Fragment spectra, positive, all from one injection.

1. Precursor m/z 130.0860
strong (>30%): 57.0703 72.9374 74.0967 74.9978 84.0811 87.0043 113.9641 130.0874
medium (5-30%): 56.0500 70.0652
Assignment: Likely formula C6H11NO2 ([M+H]+, ion C6H12NO2+). The spectrum may be mixed. RT = 24.7 min Collision energy 53.

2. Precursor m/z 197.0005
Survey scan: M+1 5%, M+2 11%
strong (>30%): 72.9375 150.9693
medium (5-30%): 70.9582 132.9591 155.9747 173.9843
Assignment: Reads as inorganic or metal-containing ion. RT = 24.7 min Collision energy 53.

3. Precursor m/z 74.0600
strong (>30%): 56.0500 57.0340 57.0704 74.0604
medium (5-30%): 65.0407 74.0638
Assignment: Likely formula C3H7NO ([M+H]+, ion C3H8NO+). The spectrum may be mixed. RT = 24.6 min Collision energy 53.
Candidates for C3H7NO [M+H]+, with the chance of each: 0.51 Aminoacetone, CC(=O)CN; 0.49 other
Fragment ions: m/z 56.0500 C3H6N+ (loss of H2O); m/z 57.0340 C3H5O+ (loss of NH3); m/z 74.0604 C3H8NO+ precursor

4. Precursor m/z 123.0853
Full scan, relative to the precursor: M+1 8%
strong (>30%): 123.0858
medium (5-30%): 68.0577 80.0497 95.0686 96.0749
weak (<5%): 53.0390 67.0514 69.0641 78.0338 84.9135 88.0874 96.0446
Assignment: Mass differences fit HCN to 96.0749. Formula: undetermined. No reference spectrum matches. RT = 24.8 min Collision energy 53.

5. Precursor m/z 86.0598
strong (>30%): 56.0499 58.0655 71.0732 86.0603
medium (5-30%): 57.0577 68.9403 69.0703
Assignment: Likely formula C4H7NO ([M+H]+, ion C4H8NO+). The spectrum may be mixed. RT = 24.6 min Collision energy 53.

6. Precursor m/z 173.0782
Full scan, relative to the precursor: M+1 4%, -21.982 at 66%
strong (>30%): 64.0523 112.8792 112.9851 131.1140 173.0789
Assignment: Tentative composition C6H14NaO4+. Another ion of the same compound would help confirm this. Much of the strong signal is not assigned to this ion. RT = 24.7 min Collision energy 53.

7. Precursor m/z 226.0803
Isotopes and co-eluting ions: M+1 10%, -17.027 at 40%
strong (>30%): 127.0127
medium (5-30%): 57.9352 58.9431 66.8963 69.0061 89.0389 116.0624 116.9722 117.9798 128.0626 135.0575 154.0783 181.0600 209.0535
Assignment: Composition C12H15ClNO+; not identified further. What was isolated is the M+2 isotope of that ion. RT = 24.7 min Collision energy 53.

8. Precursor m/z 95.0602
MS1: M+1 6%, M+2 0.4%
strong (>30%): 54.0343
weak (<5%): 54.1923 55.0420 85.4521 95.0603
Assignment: Composition C5H7N2+; not identified further. RT = 24.7 min Collision energy 53.
Fragment ions: m/z 54.0343 C3H4N+ (loss of C2H3N); m/z 95.0603 C5H7N2+ precursor

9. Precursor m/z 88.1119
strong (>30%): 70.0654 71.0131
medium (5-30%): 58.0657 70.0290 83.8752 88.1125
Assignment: Composition C5H14N+; not identified further. The spectrum may be mixed. RT = 24.6 min Collision energy 53.

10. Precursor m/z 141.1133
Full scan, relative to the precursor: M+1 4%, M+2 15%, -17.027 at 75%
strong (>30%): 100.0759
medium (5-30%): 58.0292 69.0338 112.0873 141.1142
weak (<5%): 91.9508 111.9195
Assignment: Tentative composition C6H13N4+. This scan alone may not settle the call. Much of the strong signal is not assigned to this ion. RT = 24.7 min Collision energy 53.

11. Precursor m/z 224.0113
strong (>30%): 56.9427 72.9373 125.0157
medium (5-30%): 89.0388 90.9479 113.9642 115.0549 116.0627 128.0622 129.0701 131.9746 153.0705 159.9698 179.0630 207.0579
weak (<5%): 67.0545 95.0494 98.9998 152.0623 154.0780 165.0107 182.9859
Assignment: Formula: undetermined. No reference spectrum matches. The spectrum may be mixed. RT = 24.7 min Collision energy 53.

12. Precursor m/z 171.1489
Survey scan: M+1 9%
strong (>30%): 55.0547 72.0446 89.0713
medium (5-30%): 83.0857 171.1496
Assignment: [M+H]+ of C9H18N2O; best candidate, uncertain: 3-Cyclohexyl-1,1-dimethylurea, CN(C)C(=O)NC1CCCCC1. RT = 24.6 min Collision energy 53.
Candidates for C9H18N2O [M+H]+, with the chance of each: 0.52 3-Cyclohexyl-1,1-dimethylurea, CN(C)C(=O)NC1CCCCC1; 0.48 other
Fragment ions: m/z 55.0547 C4H7+; m/z 72.0446 C3H6NO+ (loss of C6H13N); m/z 83.0857 C6H11+ (loss of C3H8N2O); m/z 89.0713 C3H9N2O+ (loss of C6H10); m/z 171.1496 C9H19N2O+ precursor

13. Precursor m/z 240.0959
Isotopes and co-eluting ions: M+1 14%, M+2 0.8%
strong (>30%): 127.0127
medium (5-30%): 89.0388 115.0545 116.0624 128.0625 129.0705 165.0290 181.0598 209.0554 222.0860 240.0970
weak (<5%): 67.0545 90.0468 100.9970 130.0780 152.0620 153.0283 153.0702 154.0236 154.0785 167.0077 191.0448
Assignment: Composition C13H17ClNO+; not identified further. What was isolated is the M+2 isotope of that ion. RT = 24.8 min Collision energy 53.

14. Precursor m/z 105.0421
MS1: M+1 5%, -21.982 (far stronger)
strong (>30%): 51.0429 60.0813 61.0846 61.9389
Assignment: Composition C4H6N2Na+; not identified further. Another ion of the same compound would help confirm this. RT = 24.8 min Collision energy 53.

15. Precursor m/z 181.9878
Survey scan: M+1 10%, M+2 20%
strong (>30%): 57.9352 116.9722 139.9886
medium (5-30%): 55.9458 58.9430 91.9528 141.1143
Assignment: Reads as inorganic or metal-containing ion. RT = 24.7 min Collision energy 53.

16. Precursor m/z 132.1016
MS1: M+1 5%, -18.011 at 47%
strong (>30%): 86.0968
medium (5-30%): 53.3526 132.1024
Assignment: Likely formula C6H13NO2 ([M+H]+, ion C6H14NO2+). Class: Carboxylic acids and derivatives. This scan alone may not settle the call. RT = 24.8 min Collision energy 53.
Candidates for C6H13NO2 [M+H]+, with the chance of each: 0.45 Leucine, CC(C)CC(N)C(=O)O; 0.06 Isoleucine, CCC(C)C(N)C(=O)O; 0.49 other
Fragment ions: m/z 86.0968 C5H12N+ (loss of CH2O2); m/z 132.1024 C6H14NO2+ precursor

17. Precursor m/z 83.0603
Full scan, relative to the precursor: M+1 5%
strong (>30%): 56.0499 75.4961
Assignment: Likely formula C4H6N2 ([M+H]+, ion C4H7N2+). This scan alone may not settle the call. RT = 24.7 min Collision energy 53.
Candidates for C4H6N2 [M+H]+, with the chance of each: 0.37 Fomepizole, Cc1cn[nH]c1; 0.11 1-Methylimidazole, Cn1ccnc1; 0.05 4-methylimidazole, Cc1cnc[nH]1; 0.47 other
Fragment ions: m/z 56.0499 C3H6N+ (loss of HCN)

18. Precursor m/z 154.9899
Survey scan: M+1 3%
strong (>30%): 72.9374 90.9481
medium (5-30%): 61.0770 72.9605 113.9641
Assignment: Reads as inorganic or metal-containing ion. RT = 24.7 min Collision energy 53.

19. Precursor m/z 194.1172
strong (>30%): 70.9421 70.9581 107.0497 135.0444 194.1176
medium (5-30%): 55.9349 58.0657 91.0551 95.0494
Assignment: Mass differences fit C3H9N to 135.0444. Formula: undetermined. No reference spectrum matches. RT = 24.7 min Collision energy 53.

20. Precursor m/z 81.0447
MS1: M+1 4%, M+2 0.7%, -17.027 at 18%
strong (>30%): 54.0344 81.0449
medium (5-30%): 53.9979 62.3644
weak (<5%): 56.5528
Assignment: Likely formula C4H4N2 ([M+H]+, ion C4H5N2+). RT = 24.7 min Collision energy 53.
Candidates for C4H4N2 [M+H]+, with the chance of each: 0.29 Pyrimidine, c1cncnc1; 0.07 Pyridazine, c1ccnnc1; 0.07 Pyrazine, c1cnccn1; 0.57 other
Fragment ions: m/z 54.0344 C3H4N+ (loss of HCN); m/z 81.0449 C4H5N2+ precursor

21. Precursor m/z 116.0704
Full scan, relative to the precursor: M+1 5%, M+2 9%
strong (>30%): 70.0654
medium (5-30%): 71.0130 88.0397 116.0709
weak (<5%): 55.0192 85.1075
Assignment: [M+H]+ of C5H9NO2; best candidate, uncertain: Proline, O=C(O)C1CCCN1. Class: Carboxylic acids and derivatives. RT = 24.7 min Collision energy 53.
Candidates for C5H9NO2 [M+H]+, with the chance of each: 0.59 Proline, O=C(O)C1CCCN1; 0.41 other
Fragment ions: m/z 70.0654 C4H8N+ (loss of CH2O2); m/z 71.0130 C3H3O2+ (loss of C2H7N); m/z 88.0397 C3H6NO2+ (loss of C2H4); m/z 116.0709 C5H10NO2+ precursor

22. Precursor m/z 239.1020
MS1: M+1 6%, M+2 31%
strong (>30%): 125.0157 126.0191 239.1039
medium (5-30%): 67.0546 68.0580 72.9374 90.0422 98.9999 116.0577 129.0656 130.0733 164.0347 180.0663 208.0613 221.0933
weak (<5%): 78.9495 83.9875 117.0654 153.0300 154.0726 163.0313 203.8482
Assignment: Composition C13H17ClNO+; not identified further. What was isolated is the M+1 isotope of that ion. RT = 24.8 min Collision energy 53.

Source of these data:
Source: Rattus norvegicus
MS platform: Thermo Q Exactive Orbitrap
Preparation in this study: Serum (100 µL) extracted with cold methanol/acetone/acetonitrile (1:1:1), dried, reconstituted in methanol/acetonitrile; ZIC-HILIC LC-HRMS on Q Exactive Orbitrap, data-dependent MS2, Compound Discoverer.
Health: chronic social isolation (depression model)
Material: serum
Treatment: vehicle (saline)
Time: 3 weeks treatment
Sample: group: Chronic social isolation
Project: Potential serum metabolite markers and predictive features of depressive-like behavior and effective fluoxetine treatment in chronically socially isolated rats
